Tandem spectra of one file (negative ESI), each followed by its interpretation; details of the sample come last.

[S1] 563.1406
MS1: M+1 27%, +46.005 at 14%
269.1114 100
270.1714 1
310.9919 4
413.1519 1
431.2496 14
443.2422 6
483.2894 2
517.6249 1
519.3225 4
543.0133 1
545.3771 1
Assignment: The ion is C26H27O14-. This scan alone may not settle the call. Much of the strong signal is not assigned to this ion. Retention 4043 s. Energy setting: 35.

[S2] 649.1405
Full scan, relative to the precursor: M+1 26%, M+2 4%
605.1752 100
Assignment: Tentative composition C29H29O17-. This scan alone may not settle the call. Much of the strong signal is not assigned to this ion. Retention 4059 s. Energy setting: 35.

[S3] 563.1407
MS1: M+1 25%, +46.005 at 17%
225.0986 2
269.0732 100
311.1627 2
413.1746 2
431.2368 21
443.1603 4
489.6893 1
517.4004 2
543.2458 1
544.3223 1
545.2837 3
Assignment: Tentative composition C26H27O14-. This scan alone may not settle the call. Much of the strong signal is not assigned to this ion. Retention 4183 s. Energy setting: 35.

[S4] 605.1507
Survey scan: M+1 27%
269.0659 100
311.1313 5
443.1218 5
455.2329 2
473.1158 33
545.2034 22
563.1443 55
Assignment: The ion is C28H29O15-. This scan alone may not settle the call. Retention 4053 s. Energy setting: 35.

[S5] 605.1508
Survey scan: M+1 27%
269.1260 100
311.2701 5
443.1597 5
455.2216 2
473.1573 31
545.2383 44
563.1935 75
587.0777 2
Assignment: Tentative composition C28H29O15-. This scan alone may not settle the call. Much of the strong signal is not assigned to this ion. Retention 4203 s. Energy setting: 35.

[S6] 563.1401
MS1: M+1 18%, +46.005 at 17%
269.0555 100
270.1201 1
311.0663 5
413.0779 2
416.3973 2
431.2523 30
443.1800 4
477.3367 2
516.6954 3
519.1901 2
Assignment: The ion is C26H27O14-. This scan alone may not settle the call. Much of the strong signal is not assigned to this ion. Retention 4077 s. Energy setting: 35.

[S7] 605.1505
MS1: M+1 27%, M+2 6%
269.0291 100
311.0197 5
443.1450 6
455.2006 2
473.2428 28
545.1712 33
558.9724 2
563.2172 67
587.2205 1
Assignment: Tentative composition C28H29O15-. This scan alone may not settle the call. Retention 4097 s. Energy setting: 35.

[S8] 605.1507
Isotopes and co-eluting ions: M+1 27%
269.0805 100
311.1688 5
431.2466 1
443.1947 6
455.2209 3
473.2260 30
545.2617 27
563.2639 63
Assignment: Tentative composition C28H29O15-. This scan alone may not settle the call. Much of the strong signal is not assigned to this ion. Retention 4173 s. Energy setting: 35.

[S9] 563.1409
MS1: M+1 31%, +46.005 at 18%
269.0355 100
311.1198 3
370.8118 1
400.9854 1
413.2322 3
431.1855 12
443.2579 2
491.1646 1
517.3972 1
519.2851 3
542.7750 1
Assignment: The ion is C26H27O14-. This scan alone may not settle the call. Much of the strong signal is not assigned to this ion. Retention 4127 s. Energy setting: 35.

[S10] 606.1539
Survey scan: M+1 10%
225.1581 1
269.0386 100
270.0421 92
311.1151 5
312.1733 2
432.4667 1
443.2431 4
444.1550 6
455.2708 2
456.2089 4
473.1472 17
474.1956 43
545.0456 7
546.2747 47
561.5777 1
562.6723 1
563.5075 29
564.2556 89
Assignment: Tentative composition C28H29O15-. What was isolated is the M+1 isotope of that ion. Retention 4118 s. Energy setting: 35.

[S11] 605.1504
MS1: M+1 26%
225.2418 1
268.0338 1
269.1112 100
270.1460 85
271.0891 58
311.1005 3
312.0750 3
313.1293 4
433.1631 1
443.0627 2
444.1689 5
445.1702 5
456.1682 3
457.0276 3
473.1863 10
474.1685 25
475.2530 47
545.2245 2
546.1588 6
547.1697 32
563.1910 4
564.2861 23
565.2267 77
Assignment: Tentative composition C28H29O15-. This scan alone may not settle the call. Much of the strong signal is not assigned to this ion. Retention 4121 s. Energy setting: 35.

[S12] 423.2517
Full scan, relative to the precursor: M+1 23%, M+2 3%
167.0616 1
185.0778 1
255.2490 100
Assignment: Tentative composition C20H40O7P-. This scan alone may not settle the call. Much of the strong signal is not assigned to this ion. Retention 4049 s. Energy setting: 35.

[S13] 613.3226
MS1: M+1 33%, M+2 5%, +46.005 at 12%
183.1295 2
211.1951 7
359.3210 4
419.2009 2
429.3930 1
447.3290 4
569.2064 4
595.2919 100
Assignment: Tentative composition C31H49O12-. This scan alone may not settle the call. Much of the strong signal is not assigned to this ion. Retention 4176 s. Energy setting: 35.

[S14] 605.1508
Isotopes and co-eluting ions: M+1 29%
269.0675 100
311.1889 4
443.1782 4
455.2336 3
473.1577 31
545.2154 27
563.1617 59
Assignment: The ion is C28H29O15-. This scan alone may not settle the call. Much of the strong signal is not assigned to this ion. Retention 4021 s. Energy setting: 35.

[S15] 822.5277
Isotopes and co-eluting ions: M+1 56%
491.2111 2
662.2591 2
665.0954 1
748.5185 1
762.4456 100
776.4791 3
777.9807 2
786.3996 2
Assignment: Tentative composition C45H77NO10P-. Retention 4192 s. Energy setting: 35.
Peak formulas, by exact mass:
  762.4456: C42H67O10P-•

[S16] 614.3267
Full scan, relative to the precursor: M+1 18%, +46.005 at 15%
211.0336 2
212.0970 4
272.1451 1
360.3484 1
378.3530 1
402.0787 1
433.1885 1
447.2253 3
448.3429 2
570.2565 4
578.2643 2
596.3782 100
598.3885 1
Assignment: Tentative composition C31H49O12-. What was isolated is the M+1 isotope of that ion. Retention 4179 s. Energy setting: 35.

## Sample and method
Listed for the study as a whole: Petroselinum crispum, blank sample
MS platform: LTQ-FT (Thermo Fisher Scientific)
Sample: tissue: shoot; cultivar: Paramount; treatment: greenhouse grown, 34S labeled; organism: Petroselinum crispum
Project: LC-MS analysis of parsley
